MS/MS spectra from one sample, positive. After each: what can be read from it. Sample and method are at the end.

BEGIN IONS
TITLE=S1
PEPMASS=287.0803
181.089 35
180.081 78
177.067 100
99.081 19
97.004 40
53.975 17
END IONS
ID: Best ion formula, uncertain: C9H21O6P2+. (p = 0.70). Eluted at 4.1 min. Energy setting: 50.
Candidates for C9H20O6P2 [M+H]+, with the chance of each: CCC1(COP(C)(=O)OC)COP(C)(=O)OC1 37% | not listed 63%
Peaks: 177.067: C7H14O3P+ | 99.081: C6H11O+ | 97.004: CH6O3P+

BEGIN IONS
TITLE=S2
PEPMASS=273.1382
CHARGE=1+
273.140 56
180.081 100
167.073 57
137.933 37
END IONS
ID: Best ion formula, uncertain: C19H17N2+. (p = 0.89). Eluted at 4.0 min. Energy setting: 50.
Candidates for C19H16N2 [M+H]+, with the chance of each: N,N'-diphenylbenzenecarboximidamide, c1ccc(N=C(Nc2ccccc2)c2ccccc2)cc1 28% | N-(benzhydrylideneamino)aniline, c1ccc(NN=C(c2ccccc2)c2ccccc2)cc1 8% | not listed 64%
Peaks: 273.140: precursor | 180.081: C13H10N+ (loss of C6H7N) | 167.073: C12H9N+•

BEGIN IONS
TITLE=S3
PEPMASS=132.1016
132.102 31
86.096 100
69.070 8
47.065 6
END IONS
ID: C6H14NO2+; most likely C6H13NO2 as [M+H]+. No structure assigned. Class: Carboxylic acids and derivatives. (p = 0.84). Eluted at 4.0 min. Energy setting: 50.
Candidates for C6H13NO2 [M+H]+, with the chance of each: Leucine, CC(C)CC(N)C(=O)O 34% | Isoleucine, CCC(C)C(N)C(=O)O 5% | not listed 61%
Peaks: 132.102: precursor | 86.096: C5H12N+ (loss of CH2O2) | 69.070: C5H9+ (loss of CH5NO2)

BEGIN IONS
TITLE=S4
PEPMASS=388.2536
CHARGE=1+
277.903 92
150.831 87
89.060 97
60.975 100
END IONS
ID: Best ion formula, uncertain: C16H38NO9+. A better scan would help confirm this. Some main peaks are unassigned, so the spectrum may be mixed. Eluted at 3.9 min. Energy setting: 50.

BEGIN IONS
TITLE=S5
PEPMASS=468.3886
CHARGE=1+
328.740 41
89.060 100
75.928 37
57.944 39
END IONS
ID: Best ion formula, uncertain: C24H54NO7+. Some main peaks are unassigned, so the spectrum may be mixed. Eluted at 4.0 min. Energy setting: 50.

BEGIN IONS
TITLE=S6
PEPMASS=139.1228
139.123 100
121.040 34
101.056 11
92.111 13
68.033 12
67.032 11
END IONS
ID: Best ion formula, uncertain: C8H15N2+. The spectrum may be mixed. Eluted at 4.0 min. Energy setting: 50.

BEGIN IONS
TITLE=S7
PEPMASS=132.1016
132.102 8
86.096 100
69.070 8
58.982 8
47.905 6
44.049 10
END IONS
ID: C6H14NO2+; most likely C6H13NO2 as [M+H]+. No structure assigned. Class: Carboxylic acids and derivatives. (p = 0.85). Eluted at 4.1 min. Energy setting: 50.
Candidates for C6H13NO2 [M+H]+, with the chance of each: Leucine, CC(C)CC(N)C(=O)O 14% | not listed 86%
Peaks: 132.102: precursor | 86.096: C5H12N+ (loss of CH2O2) | 69.070: C5H9+ (loss of CH5NO2) | 44.049: C2H6N+ (loss of C4H8O2)

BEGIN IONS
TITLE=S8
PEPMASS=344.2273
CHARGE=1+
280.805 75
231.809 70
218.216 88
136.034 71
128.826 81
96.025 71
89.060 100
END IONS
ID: Tentatively heptaethylene glycol, OCCOCCOCCOCCOCCOCCOCCO (C14H30O8, [M+NH4]+). Some main peaks are unassigned, so the spectrum may be mixed. Eluted at 4.0 min. Energy setting: 50.

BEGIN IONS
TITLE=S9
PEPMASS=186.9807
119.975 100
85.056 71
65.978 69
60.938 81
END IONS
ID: Likely inorganic or metal-containing ion. (p = 0.65) The spectrum may be mixed. Eluted at 4.0 min. Energy setting: 50.

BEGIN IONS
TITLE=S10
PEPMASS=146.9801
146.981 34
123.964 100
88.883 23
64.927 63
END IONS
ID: Likely inorganic or metal-containing ion. A better scan would help confirm this. (p = 0.78). Eluted at 4.1 min. Energy setting: 50.

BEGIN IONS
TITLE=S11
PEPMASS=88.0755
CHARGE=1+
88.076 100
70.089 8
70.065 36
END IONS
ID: C4H10NO+; most likely C4H9NO as [M+H]+. No structure assigned. A better scan would help confirm this. (p = 0.82). Eluted at 4.1 min. Energy setting: 50.
Candidates for C4H9NO [M+H]+, with the chance of each: Dimethylacetamide, CC(=O)N(C)C 22% | 3-aminobutan-2-one, CC(=O)C(C)N 6% | pyrrolidin-3-ol, OC1CCNC1 3% | 2-(1-Aziridinyl)ethanol, OCCN1CC1 3% | not listed 66%
Peaks: 88.076: precursor | 70.065: C4H8N+ (loss of H2O)

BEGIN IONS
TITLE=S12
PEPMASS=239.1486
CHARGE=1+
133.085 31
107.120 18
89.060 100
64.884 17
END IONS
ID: Tentatively pentaethylene glycol, OCCOCCOCCOCCOCCO (C10H22O6, [M+H]+). (p = 0.66). Eluted at 4.0 min. Energy setting: 50.
Candidates for C10H22O6 [M+H]+, with the chance of each: pentaethylene glycol, OCCOCCOCCOCCOCCO 66% | not listed 34%
Peaks: 133.085: C6H13O3+ | 89.060: C4H9O2+

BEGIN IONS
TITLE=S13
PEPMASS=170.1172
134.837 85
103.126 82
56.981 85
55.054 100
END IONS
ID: Composition C9H16NO2+; not identified further. Some main peaks are unassigned, so the spectrum may be mixed. Eluted at 4.1 min. Energy setting: 50.

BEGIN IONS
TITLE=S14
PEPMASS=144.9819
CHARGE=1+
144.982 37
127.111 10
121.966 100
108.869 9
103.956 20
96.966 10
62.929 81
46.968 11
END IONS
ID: Likely inorganic or metal-containing ion. A better scan would help confirm this. (p = 0.78). Eluted at 4.0 min. Energy setting: 50.

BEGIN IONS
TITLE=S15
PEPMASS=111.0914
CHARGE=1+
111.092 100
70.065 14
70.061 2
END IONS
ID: Composition C6H11N2+; not identified further. A better scan would help confirm this. (p = 0.98). Eluted at 3.9 min. Energy setting: 50.
Peaks: 111.092: precursor | 70.065: C4H8N+ (loss of C2H3N)

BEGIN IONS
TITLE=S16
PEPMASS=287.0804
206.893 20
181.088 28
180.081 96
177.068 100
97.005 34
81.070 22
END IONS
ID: Best ion formula, uncertain: C9H21O6P2+. (p = 0.70). Eluted at 3.9 min. Energy setting: 50.
Candidates for C9H20O6P2 [M+H]+, with the chance of each: CCC1(COP(C)(=O)OC)COP(C)(=O)OC1 38% | not listed 62%
Peaks: 177.068: C7H14O3P+ | 97.005: CH6O3P+ | 81.070: C6H9+

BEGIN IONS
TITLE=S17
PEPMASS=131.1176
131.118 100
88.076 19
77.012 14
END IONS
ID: C6H15N2O+; most likely C6H14N2O as [M+H]+. No structure assigned. A better scan would help confirm this. (p = 0.80). Eluted at 4.1 min. Energy setting: 50.
Peaks: 131.118: precursor | 88.076: C4H10NO+ (loss of C2H5N)

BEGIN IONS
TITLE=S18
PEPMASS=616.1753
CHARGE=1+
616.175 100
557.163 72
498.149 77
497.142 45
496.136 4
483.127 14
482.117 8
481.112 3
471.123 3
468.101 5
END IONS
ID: Formula candidates: C35H29F3NO4S+, score 0.24. Eluted at 4.0 min. Energy setting: 50.

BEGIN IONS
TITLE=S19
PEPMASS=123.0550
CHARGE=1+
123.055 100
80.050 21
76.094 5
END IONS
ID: C6H7N2O+; most likely C6H6N2O as [M+H]+. No structure assigned. A better scan would help confirm this. (p = 0.80). Eluted at 4.0 min. Energy setting: 50.
Candidates for C6H6N2O [M+H]+, with the chance of each: Nicotinamide, NC(=O)c1cccnc1 39% | Isonicotinamide, NC(=O)c1ccncc1 7% | 4H-pyrrolo[1,2-e][1,2,5]oxadiazine, C1=NOc2cccn2C1 7% | not listed 47%
Peaks: 123.055: precursor | 80.050: C5H6N+ (loss of HNCO)

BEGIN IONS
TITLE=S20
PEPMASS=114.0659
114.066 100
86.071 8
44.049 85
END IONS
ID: [M+H]+ of C4H7N3O, probably Creatinine, CN1CC(=O)NC1=N. (p = 0.85). Eluted at 4.0 min. Energy setting: 50.
Candidates for C4H7N3O [M+H]+, with the chance of each: Creatinine, CN1CC(=O)NC1=N 85% | not listed 15%
Peaks: 114.066: precursor | 86.071: C3H8N3+ (loss of CO) | 44.049: C2H6N+ (loss of C2H2N2O)

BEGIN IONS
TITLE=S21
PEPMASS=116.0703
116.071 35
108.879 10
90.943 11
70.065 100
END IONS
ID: C5H10NO2+; most likely C5H9NO2 as [M+H]+. No structure assigned. Class: Carboxylic acids and derivatives. (p = 0.84). Eluted at 4.0 min. Energy setting: 50.
Candidates for C5H9NO2 [M+H]+, with the chance of each: Proline, O=C(O)C1CCCN1 37% | not listed 63%
Peaks: 116.071: precursor | 70.065: C4H8N+ (loss of CH2O2)

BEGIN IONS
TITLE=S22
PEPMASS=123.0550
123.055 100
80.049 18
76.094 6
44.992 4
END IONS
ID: C6H7N2O+; most likely C6H6N2O as [M+H]+. No structure assigned. (p = 0.84). Eluted at 4.0 min. Energy setting: 50.
Candidates for C6H6N2O [M+H]+, with the chance of each: Nicotinamide, NC(=O)c1cccnc1 43% | Isonicotinamide, NC(=O)c1ccncc1 11% | 4H-pyrrolo[1,2-e][1,2,5]oxadiazine, C1=NOc2cccn2C1 5% | not listed 41%
Peaks: 123.055: precursor | 80.049: C5H6N+ (loss of HNCO)

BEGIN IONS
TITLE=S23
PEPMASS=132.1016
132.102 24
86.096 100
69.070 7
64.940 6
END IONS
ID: C6H14NO2+; most likely C6H13NO2 as [M+H]+. No structure assigned. Class: Carboxylic acids and derivatives. (p = 0.85). Eluted at 4.0 min. Energy setting: 50.
Candidates for C6H13NO2 [M+H]+, with the chance of each: Leucine, CC(C)CC(N)C(=O)O 37% | Isoleucine, CCC(C)C(N)C(=O)O 6% | not listed 57%
Peaks: 132.102: precursor | 86.096: C5H12N+ (loss of CH2O2) | 69.070: C5H9+ (loss of CH5NO2)

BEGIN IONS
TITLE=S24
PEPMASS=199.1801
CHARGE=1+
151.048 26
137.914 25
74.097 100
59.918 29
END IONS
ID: Best ion formula, uncertain: C11H23N2O+. (p = 0.61). Eluted at 4.0 min. Energy setting: 50.
Peaks: 74.097: C4H12N+

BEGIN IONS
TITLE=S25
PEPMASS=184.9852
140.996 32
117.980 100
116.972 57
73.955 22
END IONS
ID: Likely inorganic or metal-containing ion. (p = 0.65). Eluted at 4.0 min. Energy setting: 50.

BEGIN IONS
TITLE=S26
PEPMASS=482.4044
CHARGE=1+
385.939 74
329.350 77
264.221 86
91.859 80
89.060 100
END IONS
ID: Best ion formula, uncertain: C25H56NO7+. A better scan would help confirm this. Some main peaks are unassigned, so the spectrum may be mixed. Eluted at 3.9 min. Energy setting: 50.

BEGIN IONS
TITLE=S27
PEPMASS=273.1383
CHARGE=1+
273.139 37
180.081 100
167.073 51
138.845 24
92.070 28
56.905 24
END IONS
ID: Best ion formula, uncertain: C19H17N2+. A better scan would help confirm this. (p = 0.87). Eluted at 3.9 min. Energy setting: 50.
Candidates for C19H16N2 [M+H]+, with the chance of each: N,N'-diphenylbenzenecarboximidamide, c1ccc(N=C(Nc2ccccc2)c2ccccc2)cc1 22% | N-(benzhydrylideneamino)aniline, c1ccc(NN=C(c2ccccc2)c2ccccc2)cc1 3% | not listed 75%
Peaks: 273.139: precursor | 180.081: C13H10N+ (loss of C6H7N) | 167.073: C12H9N+•

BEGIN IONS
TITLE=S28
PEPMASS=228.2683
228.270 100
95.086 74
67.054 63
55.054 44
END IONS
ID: Best ion formula, uncertain: C15H34N+. The spectrum may be mixed. Eluted at 4.0 min. Energy setting: 50.

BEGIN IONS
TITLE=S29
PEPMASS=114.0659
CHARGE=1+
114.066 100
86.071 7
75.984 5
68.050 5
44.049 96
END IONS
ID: [M+H]+ of C4H7N3O, probably Creatinine, CN1CC(=O)NC1=N. (p = 0.85). Eluted at 4.1 min. Energy setting: 50.
Candidates for C4H7N3O [M+H]+, with the chance of each: Creatinine, CN1CC(=O)NC1=N 85% | not listed 15%
Peaks: 114.066: precursor | 86.071: C3H8N3+ (loss of CO) | 44.049: C2H6N+ (loss of C2H2N2O)

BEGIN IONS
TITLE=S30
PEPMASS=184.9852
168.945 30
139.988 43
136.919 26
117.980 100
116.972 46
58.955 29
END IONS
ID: Likely inorganic or metal-containing ion. (p = 0.65). Eluted at 4.0 min. Energy setting: 50.

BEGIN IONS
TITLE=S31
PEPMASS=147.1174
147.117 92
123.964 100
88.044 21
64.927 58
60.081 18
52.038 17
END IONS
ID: Not annotated. The spectrum may be mixed. Eluted at 3.9 min. Energy setting: 50.

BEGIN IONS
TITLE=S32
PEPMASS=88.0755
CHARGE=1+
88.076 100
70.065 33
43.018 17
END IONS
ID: C4H10NO+; most likely C4H9NO as [M+H]+. No structure assigned. (p = 0.88). Eluted at 4.0 min. Energy setting: 50.
Candidates for C4H9NO [M+H]+, with the chance of each: Dimethylacetamide, CC(=O)N(C)C 24% | 3-aminobutan-2-one, CC(=O)C(C)N 7% | pyrrolidin-3-ol, OC1CCNC1 4% | 2-(1-Aziridinyl)ethanol, OCCN1CC1 3% | not listed 62%
Peaks: 88.076: precursor | 70.065: C4H8N+ (loss of H2O) | 43.018: C2H3O+ (loss of C2H7N)

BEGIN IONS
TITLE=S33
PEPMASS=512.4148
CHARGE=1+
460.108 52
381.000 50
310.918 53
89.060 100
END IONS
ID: Best ion formula, uncertain: C26H58NO8+. Some main peaks are unassigned, so the spectrum may be mixed. Eluted at 4.1 min. Energy setting: 50.

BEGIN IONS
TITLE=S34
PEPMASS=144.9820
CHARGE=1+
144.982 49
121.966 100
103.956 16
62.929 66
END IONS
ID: Likely inorganic or metal-containing ion. A better scan would help confirm this. (p = 0.78). Eluted at 3.9 min. Energy setting: 50.

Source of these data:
Source: Homo sapiens (uninfected)
Instrument: Thermo Orbitrap Exploris 240
Health: uninfected
Material: red blood cells
Dose: 41 µM
Time: 8 h
Sample: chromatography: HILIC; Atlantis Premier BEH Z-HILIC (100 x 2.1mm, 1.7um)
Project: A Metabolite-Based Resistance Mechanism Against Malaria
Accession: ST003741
